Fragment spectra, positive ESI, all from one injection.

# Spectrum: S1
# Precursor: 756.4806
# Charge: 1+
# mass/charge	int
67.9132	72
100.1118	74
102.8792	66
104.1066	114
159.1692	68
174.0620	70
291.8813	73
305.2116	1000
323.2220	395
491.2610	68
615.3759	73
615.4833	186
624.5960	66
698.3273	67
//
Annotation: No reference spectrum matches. No confident formula. By mass alone: 104.1066 C5H14NO+, 100.1118 C6H14N+. It comes off at 20.2 min.

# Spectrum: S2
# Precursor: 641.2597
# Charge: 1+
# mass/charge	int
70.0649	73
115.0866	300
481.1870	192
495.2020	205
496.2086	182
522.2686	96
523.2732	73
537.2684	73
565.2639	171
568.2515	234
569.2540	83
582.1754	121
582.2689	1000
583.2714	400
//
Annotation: Tentative composition C35H37N4O8+. A better scan would help confirm this. It comes off at 20.2 min.

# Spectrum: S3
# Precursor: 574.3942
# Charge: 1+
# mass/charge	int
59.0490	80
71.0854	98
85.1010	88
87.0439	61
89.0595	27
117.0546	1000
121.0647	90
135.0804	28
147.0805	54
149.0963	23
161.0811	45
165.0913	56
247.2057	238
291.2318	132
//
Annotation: Tentatively CCCCCCCCCc1ccc(OCCOCCOCCOCCOCCOCCOCC(=O)OC)cc1 or a related isomer (C30H52O9, [M+NH4]+). Likely class: Phenol ethers. It comes off at 20.2 min.
Annotated peaks: 59.0490 C3H7O+ | 71.0854 C5H11+ | 85.1010 C6H13+ | 87.0439 C4H7O2+ | 117.0546 C5H9O3+ | 121.0647 C8H9O+ | 147.0805 C10H11O+ | 161.0811 C7H13O4+ | 165.0913 C10H13O2+ | 247.2057 C17H27O+ | 291.2318 C19H31O2+
Structure candidates for C30H52O9 [M+NH4]+, most likely first: CCCCCCCCCc1ccc(OCCOCCOCCOCCOCCOCCOCC(=O)OC)cc1 41% | CCCCCCCCCc1ccc(OCCOCCOCCOCCOCCOCCOCCC(=O)O)cc1 19% | other 40%

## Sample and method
Source given for the study: environmental samples
Mass spectrometer: Q Exactive
Preparation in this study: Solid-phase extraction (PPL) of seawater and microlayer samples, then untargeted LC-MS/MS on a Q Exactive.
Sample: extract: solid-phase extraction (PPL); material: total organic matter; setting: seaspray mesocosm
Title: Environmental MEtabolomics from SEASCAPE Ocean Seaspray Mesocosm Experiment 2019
